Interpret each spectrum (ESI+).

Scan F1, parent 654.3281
337.024 2
393.085 3
469.116 2
525.179 10 C25H35O8P2+ (loss of C8H19N)
581.242 40 C29H43O8P2+ (loss of C4H11N)
637.302 100 C33H51O8P2+ (loss of NH3)
654.330 18 precursor
What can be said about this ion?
Tentative composition C33H54NO8P2+. (p = 0.51). RT 170 s.
Possible structures for C33H50O8P2 [M+NH4]+ (probability): CC(C)(C)c1ccc(OP2(=O)OCC3(CO2)COP(=O)(Oc2ccc(C(C)(C)C)cc2C(C)(C)C)OC3)c(C(C)(C)C)c1, p=0.38 | something else, p=0.62

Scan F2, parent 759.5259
295.194 29
313.205 5
351.224 1
369.228 12
387.239 5
427.890 1
429.253 100 C21H38N2O5P+
447.260 2
461.273 2
607.457 8
625.468 12
699.501 36 C39H72O8P+ (loss of CH4N2O)
759.524 86 precursor
Which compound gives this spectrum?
Tentatively the lipid PC 32:4;O (C40H72NO9P, [M+NH4]+). A better scan would help confirm this. (p = 0.68). RT 171 s.

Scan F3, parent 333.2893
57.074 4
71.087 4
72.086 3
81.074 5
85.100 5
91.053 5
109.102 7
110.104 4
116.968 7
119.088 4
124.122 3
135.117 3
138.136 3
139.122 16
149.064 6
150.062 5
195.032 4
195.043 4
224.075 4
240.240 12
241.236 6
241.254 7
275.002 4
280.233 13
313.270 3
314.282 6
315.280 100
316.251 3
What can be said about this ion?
Losses from the precursor: H2O to 315.280. Tentative formulas, best first: C21H37N2O+ 0.89; C19H42O2P+ 0.08. The first would be C21H36N2O as [M+H]+. If C21H37N2O+: assigned ions: 315.280 C21H35N2+, 241.254 C16H33O+, 109.102 C8H13+, 91.053 C7H7+. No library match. RT 172 s.

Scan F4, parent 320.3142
57.070 4 C4H9+
57.075 1
63.047 2
71.087 15
85.108 3
89.061 44
98.975 3
107.071 83 C4H11O3+
109.035 4
125.110 4
195.034 7
200.026 2
219.026 5
219.044 4
303.245 6
303.287 100 C18H39O3+ (loss of NH3)
Annotation?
[M+NH4]+ of C18H38O3; a weak lead is 2-(2-tetradecoxyethoxy)ethanol, CCCCCCCCCCCCCCOCCOCCO or something close to it. (p = 0.61). RT 176 s.
Possible structures for C18H38O3 [M+NH4]+ (probability): 2-(2-tetradecoxyethoxy)ethanol, CCCCCCCCCCCCCCOCCOCCO, p=0.61 | something else, p=0.39

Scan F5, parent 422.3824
57.072 2
71.085 5 C5H11+
85.099 1
85.107 1
89.061 9
99.117 3
107.077 3
116.969 2
127.147 2
133.091 3
151.096 21 C6H15O4+
169.193 4
195.034 9
195.122 2
213.222 2
257.261 1
301.270 7
319.284 100 C18H39O4+ (loss of C5H13NO)
319.320 2
363.314 1
387.321 11
405.304 4
405.352 35
422.386 28 precursor
Best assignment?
Ion C23H52NO5+, likely [M+NH4]+ of C23H48O5; structure open. A better scan would help confirm this. (p = 0.91). RT 177 s.

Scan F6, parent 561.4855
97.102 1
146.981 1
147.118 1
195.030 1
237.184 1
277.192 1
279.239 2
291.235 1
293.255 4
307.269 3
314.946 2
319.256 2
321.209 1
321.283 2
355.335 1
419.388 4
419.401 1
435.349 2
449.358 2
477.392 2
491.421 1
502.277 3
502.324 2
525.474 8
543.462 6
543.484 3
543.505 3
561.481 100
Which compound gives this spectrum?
Small ions: 147.118 C11H15+, 97.102 C7H13+. No confident formula. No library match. RT 177 s.

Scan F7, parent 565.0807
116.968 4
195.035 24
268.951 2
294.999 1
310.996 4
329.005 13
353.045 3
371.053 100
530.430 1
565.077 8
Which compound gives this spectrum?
Tentative formulas, best first: C27H22N2O8PS+ 0.11. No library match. RT 177 s.

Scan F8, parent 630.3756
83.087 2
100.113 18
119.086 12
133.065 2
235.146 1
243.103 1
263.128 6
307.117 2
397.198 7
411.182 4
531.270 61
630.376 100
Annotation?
Small ions: 119.086 C9H11+, 100.113 C6H14N+. Tentative formulas, best first: C32H57NO9P+ 0.25. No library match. RT 178 s.

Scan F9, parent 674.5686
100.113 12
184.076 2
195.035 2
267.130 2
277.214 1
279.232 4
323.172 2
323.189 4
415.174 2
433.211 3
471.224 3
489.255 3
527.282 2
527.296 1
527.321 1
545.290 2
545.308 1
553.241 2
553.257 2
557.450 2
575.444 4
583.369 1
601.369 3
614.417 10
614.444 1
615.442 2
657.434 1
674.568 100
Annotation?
Small ions: 100.113 C6H14N+. No confident formula. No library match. RT 178 s.

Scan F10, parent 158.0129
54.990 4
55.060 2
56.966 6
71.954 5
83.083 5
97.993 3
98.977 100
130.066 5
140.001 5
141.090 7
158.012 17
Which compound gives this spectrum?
Reads as inorganic or metal-containing ion. A better scan would help confirm this. (p = 0.63). RT 179 s.

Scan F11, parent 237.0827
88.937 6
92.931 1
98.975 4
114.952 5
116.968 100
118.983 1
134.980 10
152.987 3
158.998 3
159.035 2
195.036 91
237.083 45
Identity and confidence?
Likely calcium adduct ion: CaC8H21O3S+. (p = 0.93). RT 179 s.

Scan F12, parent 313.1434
57.072 6
59.060 3
91.055 63 C7H7+
149.023 100 C8H5O3+ (loss of C11H16O)
205.083 51
226.987 3
239.069 10 C15H11O3+ (loss of C4H10O)
240.129 8
Which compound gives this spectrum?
[M+H]+ of C19H20O4; probably Benzyl butyl phthalate, CCCCOC(=O)c1ccccc1C(=O)OCc1ccccc1 or a near isomer. Likely class: Benzene and substituted derivatives. (p = 0.81). RT 180 s.
Possible structures for C19H20O4 [M+H]+ (probability): Benzyl butyl phthalate, CCCCOC(=O)c1ccccc1C(=O)OCc1ccccc1, p=0.46 | something else, p=0.54

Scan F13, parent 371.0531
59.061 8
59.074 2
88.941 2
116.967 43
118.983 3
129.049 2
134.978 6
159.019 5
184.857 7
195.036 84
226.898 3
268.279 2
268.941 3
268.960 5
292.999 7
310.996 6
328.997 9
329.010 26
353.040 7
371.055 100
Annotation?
Reads as metal adduct ion. A better scan would help confirm this. (p = 0.74). RT 180 s.

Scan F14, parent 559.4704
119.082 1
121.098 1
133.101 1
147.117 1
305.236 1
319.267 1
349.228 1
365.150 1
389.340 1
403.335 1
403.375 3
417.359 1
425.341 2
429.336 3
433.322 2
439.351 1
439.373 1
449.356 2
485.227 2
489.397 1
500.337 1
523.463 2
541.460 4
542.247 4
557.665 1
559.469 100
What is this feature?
Tentative composition C36H63O4+. RT 181 s.

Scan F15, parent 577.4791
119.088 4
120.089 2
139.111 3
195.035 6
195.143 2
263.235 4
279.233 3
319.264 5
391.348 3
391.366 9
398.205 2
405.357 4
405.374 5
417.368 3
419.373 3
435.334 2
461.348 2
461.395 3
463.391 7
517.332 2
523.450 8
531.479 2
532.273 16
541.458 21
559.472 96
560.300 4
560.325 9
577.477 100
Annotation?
Losses from the precursor: H2O to 559.472, 2 H2O to 541.458. No confident formula. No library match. RT 181 s.

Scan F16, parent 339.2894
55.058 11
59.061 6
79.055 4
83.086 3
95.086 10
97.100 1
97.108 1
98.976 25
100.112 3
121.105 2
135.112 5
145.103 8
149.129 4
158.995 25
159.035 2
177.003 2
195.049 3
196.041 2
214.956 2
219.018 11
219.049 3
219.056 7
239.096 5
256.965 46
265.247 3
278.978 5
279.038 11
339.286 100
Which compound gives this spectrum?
Small ions: 135.112 C5H15N2O2+, 100.112 C6H14N+, 95.086 C7H11+, 83.086 C6H11+, 79.055 C6H7+, 59.061 C2H7N2+. No confident formula. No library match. RT 182 s.

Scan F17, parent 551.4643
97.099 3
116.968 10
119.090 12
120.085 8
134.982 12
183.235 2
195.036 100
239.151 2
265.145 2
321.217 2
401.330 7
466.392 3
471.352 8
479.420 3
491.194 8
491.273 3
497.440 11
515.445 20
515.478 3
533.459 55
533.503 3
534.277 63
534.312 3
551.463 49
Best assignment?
Losses from the precursor: H2O to 533.459, 2 H2O to 515.445. No confident formula. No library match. RT 182 s.

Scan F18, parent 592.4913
119.086 2
217.191 2
263.197 2
265.215 4 C17H29O2+
277.219 4
279.231 10 C18H31O2+
291.236 3
295.225 3
369.322 2
387.345 3
389.337 4
403.354 12 C27H47O2+ (loss of C9H19NO3)
413.339 2
417.373 2
427.301 2
433.328 3
435.347 2
441.371 2
445.331 2
459.375 3
461.366 3
475.373 9
521.432 7 C36H57O2+ (loss of H9NO3)
531.269 2
539.445 16 C36H59O3+ (loss of 2 H2O + NH3)
557.452 100
575.465 64 C36H63O5+ (loss of NH3)
592.485 21
Annotation?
Ion C36H66NO5+, likely [M+NH4]+ of C36H62O5; structure open. (p = 0.91). RT 182 s.

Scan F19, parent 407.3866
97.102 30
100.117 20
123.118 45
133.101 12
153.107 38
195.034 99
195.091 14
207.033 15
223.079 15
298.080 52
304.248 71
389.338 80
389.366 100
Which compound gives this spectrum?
Small ions: 133.101 C10H13+, 97.102 C7H13+. No confident formula. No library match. RT 184 s.

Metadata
Organism or sample type: Homo sapiens
Material: fasted plasma
Clinical group: bipolar disorder (type I)
Method: positive mode QTOF
Dataset: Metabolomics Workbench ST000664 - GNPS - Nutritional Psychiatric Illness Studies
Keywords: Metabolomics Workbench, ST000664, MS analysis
